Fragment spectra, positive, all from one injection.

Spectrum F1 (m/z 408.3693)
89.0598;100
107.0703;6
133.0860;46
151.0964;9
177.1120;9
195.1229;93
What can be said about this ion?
[M+NH4]+ of C22H46O5; a weak lead is 2-[2-[2-(2-tetradecoxyethoxy)ethoxy]ethoxy]ethanol, CCCCCCCCCCCCCCOCCOCCOCCOCCO or something close to it. Confidence 0.65. Observed at 380 s.
Peak formulas, by exact mass: 195.1229 = C8H19O5+ | 151.0964 = C6H15O4+ | 107.0703 = C4H11O3+
Possible structures for C22H46O5 [M+NH4]+ (probability): 2-[2-[2-(2-tetradecoxyethoxy)ethoxy]ethoxy]ethanol, CCCCCCCCCCCCCCOCCOCCOCCOCCO 0.65 | none of these 0.35

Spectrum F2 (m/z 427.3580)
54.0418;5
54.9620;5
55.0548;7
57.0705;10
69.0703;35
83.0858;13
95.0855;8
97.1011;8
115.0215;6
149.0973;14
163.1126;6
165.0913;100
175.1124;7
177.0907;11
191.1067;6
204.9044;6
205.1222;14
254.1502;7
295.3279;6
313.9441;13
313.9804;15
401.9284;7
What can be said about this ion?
Likely formula C29H46O2 ([M+H]+, ion C29H47O2+). Confidence 0.82. Observed at 389 s.
Peak formulas, by exact mass: 205.1222 = C13H17O2+ | 191.1067 = C12H15O2+ | 177.0907 = C11H13O2+ | 175.1124 = C12H15O+ | 165.0913 = C10H13O2+ | 163.1126 = C11H15O+ | 97.1011 = C7H13+ | 95.0855 = C7H11+ | 83.0858 = C6H11+ | 69.0703 = C5H9+ | 57.0705 = C4H9+ | 55.0548 = C4H7+
Possible structures for C29H46O2 [M+H]+ (probability): CC(C)=CCCC(C)=CCCC(C)CCCC1(C)CCc2c(C)c(O)c(C)c(C)c2O1 0.49 | none of these 0.51

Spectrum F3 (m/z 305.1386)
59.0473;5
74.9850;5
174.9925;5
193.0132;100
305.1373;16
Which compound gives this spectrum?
Likely formula C17H20O5 ([M+H]+, ion C17H21O5+). Confidence 0.81. Observed at 400 s.
Peak formulas, by exact mass: 305.1373 = C17H21O5+ (precursor) | 193.0132 = C9H5O5+

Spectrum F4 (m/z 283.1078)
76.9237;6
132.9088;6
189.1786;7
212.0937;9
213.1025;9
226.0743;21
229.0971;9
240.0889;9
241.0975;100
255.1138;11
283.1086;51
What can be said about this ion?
Tentative composition C16H15N2O3+. This spectrum alone may not be enough to confirm it. Confidence 0.67. Observed at 416 s.
Peak formulas, by exact mass: 283.1086 = C16H15N2O3+ (precursor) | 255.1138 = C15H15N2O2+ | 241.0975 = C14H13N2O2+ | 229.0971 = C13H13N2O2+ | 226.0743 = C13H10N2O2+• | 213.1025 = C13H13N2O+

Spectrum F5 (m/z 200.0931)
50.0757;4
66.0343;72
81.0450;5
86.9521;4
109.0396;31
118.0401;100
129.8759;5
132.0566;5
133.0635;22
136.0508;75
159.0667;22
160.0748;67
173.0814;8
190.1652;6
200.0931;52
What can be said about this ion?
Likely formula C10H9N5 ([M+H]+, ion C10H10N5+). Confidence 0.89. Observed at 602 s.
Peak formulas, by exact mass: 200.0931 = C10H10N5+ (precursor) | 173.0814 = C9H9N4+ | 160.0748 = C8H8N4+• | 159.0667 = C8H7N4+ | 133.0635 = C7H7N3+• | 132.0566 = C7H6N3+ | 118.0401 = C6H4N3+ | 81.0450 = C4H5N2+ | 66.0343 = C4H4N+

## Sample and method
Species: Homo sapiens
Acquired on: Q Exactive
Clinical group: osteoarthritis
Material: plasma
Title: 05122022 Osteoarthritis plasma
Repository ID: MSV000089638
